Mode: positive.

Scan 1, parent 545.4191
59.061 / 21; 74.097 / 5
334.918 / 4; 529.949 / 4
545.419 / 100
Ion formula C32H58NaO5+; adduct and structure open. This ion alone may not settle the call. RT = 4.7 min

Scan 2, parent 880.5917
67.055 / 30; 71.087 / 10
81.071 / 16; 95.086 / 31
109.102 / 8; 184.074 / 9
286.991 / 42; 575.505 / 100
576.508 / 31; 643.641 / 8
By mass alone: 109.102 C8H13+, 95.086 C7H11+, 81.071 C6H9+, 71.087 C5H11+, 67.055 C5H7+. No confident formula. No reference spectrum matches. RT = 6.5 min

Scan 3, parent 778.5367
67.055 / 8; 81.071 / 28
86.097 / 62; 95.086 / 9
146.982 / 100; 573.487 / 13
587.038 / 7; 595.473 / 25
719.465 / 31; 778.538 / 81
C42H78NNaO8P+; most likely C42H78NO8P as [M+Na]+. No structure assigned. Class: Glycerophospholipids. RT = 6.5 min.
Peak assignments: 67.055 = C5H7+ | 81.071 = C6H9+ | 86.097 = C5H12N+ | 95.086 = C7H11+ | 146.982 = C2H5NaO4P+ | 573.487 = C35H66NaO4+ | 719.465 = C39H69NaO8P+ | 778.538 = C42H78NNaO8P+ precursor

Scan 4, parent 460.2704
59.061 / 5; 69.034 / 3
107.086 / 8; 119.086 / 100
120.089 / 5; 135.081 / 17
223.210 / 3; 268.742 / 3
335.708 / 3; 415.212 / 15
By mass alone: 119.086 C9H11+, 107.086 C8H11+. No confident formula. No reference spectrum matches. RT = 7.1 min

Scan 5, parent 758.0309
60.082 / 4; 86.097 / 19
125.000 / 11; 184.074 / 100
By mass alone: 86.097 C5H12N+. Ranked ion formulas (unconfirmed): C25H21NNaO25+, score 0.08. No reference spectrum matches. RT = 7.9 min

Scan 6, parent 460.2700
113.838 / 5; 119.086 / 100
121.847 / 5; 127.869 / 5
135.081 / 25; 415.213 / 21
Neutral losses: C2H7N to 415.213. Ranked ion formulas (unconfirmed): C26H38NO6+, score 0.65. If C26H38NO6+: main product ions: 415.213 C24H31O6+, 135.081 C9H11O+, 119.086 C9H11+. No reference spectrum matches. RT = 8.9 min

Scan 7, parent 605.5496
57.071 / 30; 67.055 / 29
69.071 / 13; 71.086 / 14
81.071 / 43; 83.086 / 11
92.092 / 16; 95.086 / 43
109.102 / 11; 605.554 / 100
C39H73O4+; most likely C39H74O5 as [M+H-H2O]+. No structure assigned. Class: Glycerolipids. RT = 9.2 min.
Peak assignments: 57.071 = C4H9+ | 67.055 = C5H7+ | 69.071 = C5H9+ | 71.086 = C5H11+ | 81.071 = C6H9+ | 83.086 = C6H11+ | 95.086 = C7H11+ | 109.102 = C8H13+ | 605.554 = C39H73O4+ precursor

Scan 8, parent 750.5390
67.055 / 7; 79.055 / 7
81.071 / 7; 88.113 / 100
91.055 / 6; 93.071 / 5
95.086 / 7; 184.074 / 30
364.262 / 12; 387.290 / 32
By mass alone: 95.086 C7H11+, 93.071 C7H9+, 91.055 C7H7+, 88.113 C5H14N+, 81.071 C6H9+, 79.055 C6H7+, 67.055 C5H7+. No confident formula. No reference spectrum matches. RT = 9.6 min

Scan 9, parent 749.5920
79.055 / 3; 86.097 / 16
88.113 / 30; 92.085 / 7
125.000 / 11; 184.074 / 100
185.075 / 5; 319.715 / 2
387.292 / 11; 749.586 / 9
By mass alone: 88.113 C5H14N+, 86.097 C5H12N+. No confident formula. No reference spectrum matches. RT = 9.6 min

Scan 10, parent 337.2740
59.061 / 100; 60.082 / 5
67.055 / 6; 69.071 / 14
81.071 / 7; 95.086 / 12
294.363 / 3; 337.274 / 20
By mass alone: 95.086 C7H11+, 81.071 C6H9+, 69.071 C5H9+, 67.055 C5H7+, 59.061 C2H7N2+. No confident formula. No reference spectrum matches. RT = 9.9 min

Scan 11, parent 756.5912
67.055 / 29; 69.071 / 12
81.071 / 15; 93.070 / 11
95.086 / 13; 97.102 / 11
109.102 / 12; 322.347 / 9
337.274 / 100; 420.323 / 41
Ion formula C43H83NO7P+; adduct and structure open. RT = 11.1 min

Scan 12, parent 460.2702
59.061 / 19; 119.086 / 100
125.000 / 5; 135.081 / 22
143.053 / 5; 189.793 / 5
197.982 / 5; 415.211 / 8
By mass alone: 119.086 C9H11+, 59.061 C2H7N2+. No confident formula. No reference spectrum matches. RT = 11.7 min

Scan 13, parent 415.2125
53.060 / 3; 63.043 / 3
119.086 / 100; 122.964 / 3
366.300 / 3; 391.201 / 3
Ion formula probably C24H31O6+. RT = 12.1 min.
Peak assignments: 119.086 = C9H11+
Possible structures (probability): Schizandrin, COc1cc2c(c(OC)c1OC)-c1c(cc(OC)c(OC)c1OC)CC(C)(O)C(C)C2 as [M+H-H2O]+, p=0.30 | Dimethyldibenzylidene sorbitol, Cc1ccc(C2OC3COC(c4ccc(C)c(C)c4)OC3C(C(O)CO)O2)cc1C as [M+H]+, p=0.08 | CCc1ccc(C2OC3COC(c4ccc(CC)cc4)OC3C(C(O)CO)O2)cc1 as [M+H]+, p=0.03 | other, p=0.59

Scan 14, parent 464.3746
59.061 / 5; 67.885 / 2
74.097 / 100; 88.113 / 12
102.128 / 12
Ion formula probably C28H50NO4+. RT = 13.6 min.
Peak assignments: 74.097 = C4H12N+ | 88.113 = C5H14N+ | 102.128 = C6H16N+

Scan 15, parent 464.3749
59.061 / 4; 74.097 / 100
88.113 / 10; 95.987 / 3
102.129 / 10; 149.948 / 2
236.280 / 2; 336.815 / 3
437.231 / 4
Ion formula probably C28H50NO4+. RT = 14.3 min.
Peak assignments: 74.097 = C4H12N+ | 88.113 = C5H14N+ | 102.129 = C6H16N+

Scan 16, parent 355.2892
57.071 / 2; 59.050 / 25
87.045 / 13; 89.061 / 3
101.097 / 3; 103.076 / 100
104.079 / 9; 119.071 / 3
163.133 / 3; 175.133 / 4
C17H40NO6+; most likely C17H36O6 as [M+NH4]+. No structure assigned. What was isolated is the M+1 isotope of that ion. RT = 14.3 min

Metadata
Source: Homo sapiens
Preparation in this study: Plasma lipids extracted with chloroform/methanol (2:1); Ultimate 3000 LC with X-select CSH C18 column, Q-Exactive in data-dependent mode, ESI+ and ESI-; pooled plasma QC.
Extract: chloroform/methanol (2:1)
Material: plasma
Method: positive mode (ESI+)
Title: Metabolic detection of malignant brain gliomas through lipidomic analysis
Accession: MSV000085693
